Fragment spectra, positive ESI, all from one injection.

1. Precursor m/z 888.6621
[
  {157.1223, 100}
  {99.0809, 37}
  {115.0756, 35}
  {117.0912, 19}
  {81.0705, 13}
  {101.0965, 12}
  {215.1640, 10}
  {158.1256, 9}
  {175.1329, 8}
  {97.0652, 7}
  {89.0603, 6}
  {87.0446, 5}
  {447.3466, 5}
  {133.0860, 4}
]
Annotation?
Small ions: 157.1223 C9H17O2+, 117.0912 C6H13O2+, 115.0756 C6H11O2+, 101.0965 C6H13O+, 99.0809 C6H11O+, 97.0652 C6H9O+, 89.0603 C4H9O2+, 87.0446 C4H7O2+, 81.0705 C6H9+. tR 343 s.

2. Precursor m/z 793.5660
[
  {793.5638, 100} = C40H82NaO13+ (precursor)
  {89.0602, 11} = C4H9O2+
  {133.0860, 6} = C6H13O3+
  {87.0446, 3} = C4H7O2+
  {309.2787, 3} = C20H37O2+
  {117.0913, 3} = C6H13O2+
  {311.2935, 2}
  {101.0601, 2} = C5H9O2+
  {95.0871, 2}
  {109.1026, 1}
  {81.0712, 1}
  {107.0871, 1}
  {93.0714, 1}
  {135.1181, 1}
  {115.0770, 1}
  {121.1027, 1}
  {177.1146, 1}
  {125.0976, 1}
  {99.0820, 1}
  {112.0886, 1}
  {83.0867, 1} = C6H11+
  {85.0772, 1}
  {447.3528, 1}
  {133.1020, 1} = C10H13+
  {85.0656, 1} = C5H9O+
  {167.1085, 1}
  {127.0768, 1}
  {131.0714, 1} = C6H11O3+
  {103.0764, 1} = C5H11O2+
  {97.0658, 1} = C6H9O+
  {151.1134, 1}
  {310.2866, 1}
  {149.0976, 1}
  {97.1024, 1}
  {147.1186, 1}
]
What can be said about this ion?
Likely formula C40H82O13 ([M+Na]+, ion C40H82NaO13+). Another ion of the same compound would help confirm this. (p = 0.74). tR 346 s.

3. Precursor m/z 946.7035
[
  {157.1223, 100} = C9H17O2+
  {99.0809, 41} = C6H11O+
  {115.0756, 36} = C6H11O2+
  {311.2942, 33} = C20H39O2+
  {89.0602, 27} = C4H9O2+
  {117.0913, 20} = C6H13O2+
  {133.0860, 16} = C6H13O3+
  {81.0705, 14} = C6H9+
  {101.0965, 13} = C6H13O+
  {87.0446, 10} = C4H7O2+
  {158.1257, 9}
  {215.1640, 9} = C12H23O3+
  {312.2975, 9}
  {97.0653, 7} = C6H9O+
  {175.1327, 7} = C9H19O3+
  {447.3466, 7} = C28H47O4+
]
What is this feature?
Ion formula probably C48H100NO16+. (p = 0.57). tR 348 s.
Structure candidates for C48H96O16 [M+NH4]+, most likely first: C=CCOCC(C)OCC(C)OCC(C)OCC(C)OCC(C)OCC(C)OCC(C)OCC(C)OCC(C)OCC(C)OCC(C)OCC(C)OCC(C)OCC(C)OCC(C)O (in silico), p=0.10 | C=CCOC(C)COC(C)COC(C)COC(C)COC(C)COC(C)COC(C)COC(C)COC(C)COC(C)COC(C)COC(C)COC(C)COC(C)COC(C)CO (in silico), p=0.04 | something else, p=0.86

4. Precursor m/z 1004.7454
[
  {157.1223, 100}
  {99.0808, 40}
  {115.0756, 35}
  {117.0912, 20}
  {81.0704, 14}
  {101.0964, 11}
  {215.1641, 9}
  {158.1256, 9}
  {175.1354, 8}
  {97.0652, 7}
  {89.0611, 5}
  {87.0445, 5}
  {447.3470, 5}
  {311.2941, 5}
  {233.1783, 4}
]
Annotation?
Small ions: 117.0912 C6H13O2+, 115.0756 C6H11O2+, 101.0964 C6H13O+, 99.0808 C6H11O+, 97.0652 C6H9O+, 87.0445 C4H7O2+, 81.0704 C6H9+. tR 352 s.

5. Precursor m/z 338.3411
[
  {338.3412, 100} = C22H44NO+ (precursor)
  {83.0861, 69} = C6H11+
  {97.1016, 61} = C7H13+
  {95.0859, 56} = C7H11+
  {81.0704, 45} = C6H9+
  {135.1170, 41} = C10H15+
  {321.3147, 40} = C22H41O+
  {109.1014, 39} = C8H13+
  {149.1327, 33} = C11H17+
  {111.1172, 33} = C8H15+
  {303.3103, 31}
  {121.1014, 31} = C9H13+
  {100.0761, 27} = C5H10NO+
  {123.1171, 25} = C9H15+
  {114.0929, 23}
  {111.0807, 22} = C7H11O+
  {85.1025, 21}
  {298.3150, 21}
  {107.0869, 20}
  {97.0661, 18}
  {93.0713, 18}
  {125.0978, 17}
  {163.1504, 17}
  {125.1341, 12}
  {137.1338, 12} = C10H17+
  {322.3235, 12}
  {139.1129, 7} = C9H15O+
  {177.1657, 7}
  {128.1085, 6}
  {86.0611, 6} = C4H8NO+
  {304.3114, 6}
  {153.1286, 6} = C10H17O+
  {151.1499, 6}
  {298.2807, 5}
  {142.1245, 5}
  {219.2135, 5}
]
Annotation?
Likely formula C22H43NO ([M+H]+, ion C22H44NO+). Class: Fatty Acyls. (p = 0.97). tR 353 s.

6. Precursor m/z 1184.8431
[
  {89.0602, 100} = C4H9O2+
  {133.0860, 47} = C6H13O3+
  {87.0446, 25} = C4H7O2+
  {85.1017, 15} = C6H13+
  {177.1121, 15} = C8H17O4+
  {117.0913, 13} = C6H13O2+
  {97.1017, 6} = C7H13+
  {131.0703, 6} = C6H11O3+
  {90.0636, 5}
]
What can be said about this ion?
Likely formula C58H118O22 ([M+NH4]+, ion C58H122NO22+). (p = 0.75). tR 354 s.
Structure candidates for C58H118O22 [M+NH4]+, most likely first: CCCCCCCCCCCCCCCCOCCOCCOCCOCCOCCOCCOCCOCCOCCOCCOCCOCCOCCOCCOCCOCCOCCOCCOCCOCCOCCO, p=0.21 | something else, p=0.79

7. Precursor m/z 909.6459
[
  {909.6470, 100} = C46H94NaO15+ (precursor)
  {89.0602, 22} = C4H9O2+
  {311.2942, 20} = C20H39O2+
  {133.0859, 10} = C6H13O3+
  {87.0455, 8}
  {283.2628, 7} = C18H35O2+
  {117.0912, 6} = C6H13O2+
  {312.3029, 4}
  {177.1149, 4}
  {309.2835, 3}
  {81.0708, 2} = C6H9+
  {115.0767, 2}
  {369.3041, 1}
  {85.0771, 1}
  {95.0866, 1} = C7H11+
  {131.0718, 1}
  {93.0712, 1}
  {284.2704, 1}
  {347.3255, 1}
  {90.0643, 1}
  {149.1334, 1} = C11H17+
  {97.1023, 1} = C7H13+
  {423.1568, 1}
  {125.0984, 1}
  {737.1074, 1}
  {102.0685, 1}
  {99.0814, 1} = C6H11O+
  {447.3564, 1}
]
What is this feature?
Likely formula C46H94O15 ([M+Na]+, ion C46H94NaO15+). Another ion of the same compound would help confirm this. (p = 0.80). tR 357 s.

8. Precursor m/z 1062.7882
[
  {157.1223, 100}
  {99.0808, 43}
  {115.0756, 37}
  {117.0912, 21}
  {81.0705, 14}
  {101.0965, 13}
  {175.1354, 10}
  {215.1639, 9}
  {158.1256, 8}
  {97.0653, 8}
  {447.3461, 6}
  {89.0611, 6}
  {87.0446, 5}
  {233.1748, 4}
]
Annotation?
Small ions: 117.0912 C6H13O2+, 115.0756 C6H11O2+, 101.0965 C6H13O+, 99.0808 C6H11O+, 97.0653 C6H9O+, 87.0446 C4H7O2+, 81.0705 C6H9+. tR 358 s.

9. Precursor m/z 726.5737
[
  {89.0602, 100}
  {133.0860, 58}
  {97.1016, 20} = C7H13+
  {177.1121, 20}
  {83.0869, 16}
  {87.0446, 13} = C4H7O2+
  {117.0913, 11} = C6H13O2+
  {111.1171, 10} = C8H15+
  {151.0977, 10} = C6H15O4+
  {95.0859, 10} = C7H11+
  {81.0704, 9} = C6H9+
  {85.1026, 8}
  {109.1016, 7} = C8H13+
  {153.1136, 5}
]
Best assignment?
[M+NH4]+ of C38H76O11; a weak lead is CCCCCCCCC=CCCCCCCCCOCCOCCOCCOCCOCCOCCOCCOCCOCCOCCO or something close to it. (p = 0.58). tR 361 s.
Structure candidates for C38H76O11 [M+NH4]+, most likely first: CCCCCCCCC=CCCCCCCCCOCCOCCOCCOCCOCCOCCOCCOCCOCCOCCO, p=0.58 | something else, p=0.42

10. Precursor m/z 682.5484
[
  {89.0602, 100}
  {133.0860, 64}
  {177.1121, 21}
  {97.1027, 20}
  {83.0869, 17}
  {501.3759, 15}
  {117.0913, 14} = C6H13O2+
  {87.0446, 13} = C4H7O2+
  {85.1018, 13} = C6H13+
  {151.0978, 13} = C6H15O4+
  {95.0859, 11} = C7H11+
  {111.1185, 10}
  {81.0704, 9} = C6H9+
  {109.1015, 7} = C8H13+
  {502.3802, 6}
  {153.1154, 6}
  {125.1329, 5} = C9H17+
  {545.4027, 5}
  {447.3506, 5}
  {112.0876, 4}
]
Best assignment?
[M+NH4]+ of C36H72O10; a weak lead is CCCCCCCCC=CCCCCCCCCOCCOCCOCCOCCOCCOCCOCCOCCOCCO or something close to it. Class: Organooxygen compounds. (p = 0.58). tR 362 s.
Structure candidates for C36H72O10 [M+NH4]+, most likely first: CCCCCCCCC=CCCCCCCCCOCCOCCOCCOCCOCCOCCOCCOCCOCCO, p=0.58 | something else, p=0.42

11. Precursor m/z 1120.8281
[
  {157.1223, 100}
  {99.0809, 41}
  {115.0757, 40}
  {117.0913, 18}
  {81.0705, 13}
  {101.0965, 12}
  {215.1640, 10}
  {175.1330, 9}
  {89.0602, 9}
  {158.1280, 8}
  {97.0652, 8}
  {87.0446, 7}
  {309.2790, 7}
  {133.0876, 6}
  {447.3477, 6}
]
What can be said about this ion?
Small ions: 157.1223 C9H17O2+, 117.0913 C6H13O2+, 115.0757 C6H11O2+, 101.0965 C6H13O+, 99.0809 C6H11O+, 97.0652 C6H9O+, 89.0602 C4H9O2+, 87.0446 C4H7O2+, 81.0705 C6H9+. tR 362 s.

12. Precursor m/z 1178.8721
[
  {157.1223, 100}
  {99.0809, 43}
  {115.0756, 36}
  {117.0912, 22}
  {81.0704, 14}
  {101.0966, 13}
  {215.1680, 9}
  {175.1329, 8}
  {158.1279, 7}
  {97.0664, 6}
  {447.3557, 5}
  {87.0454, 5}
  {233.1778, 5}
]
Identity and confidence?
Small ions: 157.1223 C9H17O2+, 117.0912 C6H13O2+, 115.0756 C6H11O2+, 101.0966 C6H13O+, 99.0809 C6H11O+, 81.0704 C6H9+. tR 370 s.

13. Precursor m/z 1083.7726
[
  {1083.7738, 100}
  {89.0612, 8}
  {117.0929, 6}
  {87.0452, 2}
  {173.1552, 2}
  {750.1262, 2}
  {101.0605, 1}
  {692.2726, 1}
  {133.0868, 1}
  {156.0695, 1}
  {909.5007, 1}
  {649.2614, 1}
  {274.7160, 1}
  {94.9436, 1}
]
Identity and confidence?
Small ions: 133.0868 C6H13O3+, 101.0605 C5H9O2+. tR 377 s.

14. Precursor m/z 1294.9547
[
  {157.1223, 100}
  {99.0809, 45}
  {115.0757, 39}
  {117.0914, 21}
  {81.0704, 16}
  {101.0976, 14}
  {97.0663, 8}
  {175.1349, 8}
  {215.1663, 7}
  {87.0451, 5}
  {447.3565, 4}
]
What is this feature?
Small ions: 157.1223 C9H17O2+, 117.0914 C6H13O2+, 115.0757 C6H11O2+, 99.0809 C6H11O+, 81.0704 C6H9+. tR 385 s.

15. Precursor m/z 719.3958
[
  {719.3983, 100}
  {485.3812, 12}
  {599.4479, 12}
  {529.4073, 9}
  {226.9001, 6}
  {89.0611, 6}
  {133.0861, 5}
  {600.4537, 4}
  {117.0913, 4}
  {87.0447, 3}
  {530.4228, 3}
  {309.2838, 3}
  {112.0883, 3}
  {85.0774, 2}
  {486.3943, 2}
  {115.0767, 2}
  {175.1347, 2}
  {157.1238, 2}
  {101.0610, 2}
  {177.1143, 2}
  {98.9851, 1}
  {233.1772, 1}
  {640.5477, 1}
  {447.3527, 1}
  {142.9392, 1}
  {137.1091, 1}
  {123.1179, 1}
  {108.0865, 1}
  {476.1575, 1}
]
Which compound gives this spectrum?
Small ions: 133.0861 C6H13O3+, 117.0913 C6H13O2+, 87.0447 C4H7O2+. tR 394 s.

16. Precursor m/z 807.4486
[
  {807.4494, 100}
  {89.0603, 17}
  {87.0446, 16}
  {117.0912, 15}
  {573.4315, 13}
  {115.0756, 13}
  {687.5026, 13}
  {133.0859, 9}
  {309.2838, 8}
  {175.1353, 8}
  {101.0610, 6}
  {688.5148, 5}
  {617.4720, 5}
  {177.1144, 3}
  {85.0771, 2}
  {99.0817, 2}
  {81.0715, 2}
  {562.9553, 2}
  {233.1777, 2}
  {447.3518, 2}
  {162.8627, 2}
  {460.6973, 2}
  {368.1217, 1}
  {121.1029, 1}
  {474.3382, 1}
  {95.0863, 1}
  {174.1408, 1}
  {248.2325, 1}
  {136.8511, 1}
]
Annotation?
Small ions: 133.0859 C6H13O3+, 117.0912 C6H13O2+, 115.0756 C6H11O2+, 95.0863 C7H11+, 89.0603 C4H9O2+, 87.0446 C4H7O2+. tR 397 s.

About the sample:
Listed for the study as a whole: Homo sapiens, environmental samples
Instrument: Orbitrap (Q-Exactive)
Preparation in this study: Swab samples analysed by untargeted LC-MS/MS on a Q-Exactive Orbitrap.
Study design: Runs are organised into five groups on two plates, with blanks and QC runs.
Material: swab
